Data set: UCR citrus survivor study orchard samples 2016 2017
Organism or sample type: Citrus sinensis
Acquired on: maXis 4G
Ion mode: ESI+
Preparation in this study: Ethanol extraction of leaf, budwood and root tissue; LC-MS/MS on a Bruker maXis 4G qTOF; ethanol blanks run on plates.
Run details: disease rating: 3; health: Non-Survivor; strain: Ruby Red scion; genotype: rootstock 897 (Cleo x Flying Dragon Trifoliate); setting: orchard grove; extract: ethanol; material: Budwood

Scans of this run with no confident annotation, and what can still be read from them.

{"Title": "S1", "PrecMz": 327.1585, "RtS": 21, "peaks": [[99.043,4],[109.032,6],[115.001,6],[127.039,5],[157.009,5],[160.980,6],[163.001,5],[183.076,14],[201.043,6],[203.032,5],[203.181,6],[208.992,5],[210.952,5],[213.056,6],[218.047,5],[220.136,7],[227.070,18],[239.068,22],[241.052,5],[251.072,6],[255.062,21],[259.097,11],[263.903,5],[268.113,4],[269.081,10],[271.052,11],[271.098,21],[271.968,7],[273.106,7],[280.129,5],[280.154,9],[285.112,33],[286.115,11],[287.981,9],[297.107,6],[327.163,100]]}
Precursor loses C3H6 to 285.112, C5H8 to 259.097. By mass alone: 115.001 C4H3O4+.

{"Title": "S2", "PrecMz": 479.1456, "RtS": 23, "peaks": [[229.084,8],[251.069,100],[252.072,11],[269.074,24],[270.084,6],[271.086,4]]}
Best ion formula, uncertain: C28H24NaO6+. A better scan would help confirm this.

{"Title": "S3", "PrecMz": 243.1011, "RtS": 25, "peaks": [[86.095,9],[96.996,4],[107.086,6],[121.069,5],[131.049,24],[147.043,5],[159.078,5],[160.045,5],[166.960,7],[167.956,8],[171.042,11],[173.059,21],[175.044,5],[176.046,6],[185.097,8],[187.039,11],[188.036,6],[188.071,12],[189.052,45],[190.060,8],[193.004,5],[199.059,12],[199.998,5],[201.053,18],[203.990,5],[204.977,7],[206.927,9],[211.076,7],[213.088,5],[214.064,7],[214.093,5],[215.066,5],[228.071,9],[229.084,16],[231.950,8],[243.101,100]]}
Precursor loses CH4O to 211.076, C3H6 to 201.053, C4H8 to 187.039. By mass alone: 107.086 C8H11+, 86.095 C5H12N+.

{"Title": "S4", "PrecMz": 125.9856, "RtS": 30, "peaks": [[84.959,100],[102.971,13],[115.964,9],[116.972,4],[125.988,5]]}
Likely calcium adduct ion: CaC3H4NO2+.

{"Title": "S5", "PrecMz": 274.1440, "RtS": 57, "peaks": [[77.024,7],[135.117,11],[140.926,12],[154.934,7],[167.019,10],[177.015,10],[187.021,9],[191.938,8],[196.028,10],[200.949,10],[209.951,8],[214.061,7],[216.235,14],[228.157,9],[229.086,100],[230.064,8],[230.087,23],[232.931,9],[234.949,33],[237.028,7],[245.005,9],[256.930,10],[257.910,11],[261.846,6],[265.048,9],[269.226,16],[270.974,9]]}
Best ion formula, uncertain: C16H20NO3+. Some main peaks are unassigned, so the spectrum may be mixed.

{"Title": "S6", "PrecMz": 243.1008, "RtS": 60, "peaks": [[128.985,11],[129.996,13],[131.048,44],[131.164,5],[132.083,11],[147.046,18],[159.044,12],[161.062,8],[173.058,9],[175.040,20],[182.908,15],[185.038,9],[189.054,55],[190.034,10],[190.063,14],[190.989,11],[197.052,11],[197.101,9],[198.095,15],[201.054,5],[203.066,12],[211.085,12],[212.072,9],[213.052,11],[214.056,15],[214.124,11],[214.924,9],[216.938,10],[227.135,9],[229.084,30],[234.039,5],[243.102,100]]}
Composition C15H15O3+; not identified further.

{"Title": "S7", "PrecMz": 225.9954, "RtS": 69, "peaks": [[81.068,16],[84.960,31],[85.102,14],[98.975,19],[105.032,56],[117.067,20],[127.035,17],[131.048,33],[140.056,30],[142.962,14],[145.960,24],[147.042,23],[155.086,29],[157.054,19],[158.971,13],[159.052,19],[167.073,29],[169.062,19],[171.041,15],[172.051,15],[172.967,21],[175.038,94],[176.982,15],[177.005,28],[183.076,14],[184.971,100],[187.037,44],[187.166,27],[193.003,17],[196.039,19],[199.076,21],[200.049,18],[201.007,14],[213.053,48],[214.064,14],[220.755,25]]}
Unassigned.

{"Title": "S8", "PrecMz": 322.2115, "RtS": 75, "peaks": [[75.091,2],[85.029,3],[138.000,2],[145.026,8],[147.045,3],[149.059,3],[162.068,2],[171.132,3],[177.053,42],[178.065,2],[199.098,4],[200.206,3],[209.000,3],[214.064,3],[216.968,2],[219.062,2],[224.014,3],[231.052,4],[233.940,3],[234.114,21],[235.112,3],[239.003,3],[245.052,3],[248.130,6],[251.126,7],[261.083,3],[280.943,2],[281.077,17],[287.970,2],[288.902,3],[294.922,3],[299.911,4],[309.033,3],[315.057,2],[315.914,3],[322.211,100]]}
Ion C17H28N3O3+, likely [M+H]+ of C17H27N3O3; structure open.
Candidates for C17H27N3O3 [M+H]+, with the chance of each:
- COc1cc(C=CC(=O)NCCCCNCCCN)ccc1O: 0.16
- COc1cc(C=CC(=O)NCCCNCCCCN)ccc1O (in silico): 0.11
- COc1ccc(C=CC(=O)NCCCNCCCCN)cc1O (in silico): 0.04
- something else: 0.69
Peaks:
- 75.091 C3H11N2+
- 85.029 C4H5O2+
- 147.045 C9H7O2+
- 149.059 C9H9O2+
- 177.053 C10H9O3+
- 234.114 C13H16NO3+ (C4H12N2 lost)
- 322.211 C17H28N3O3+ precursor
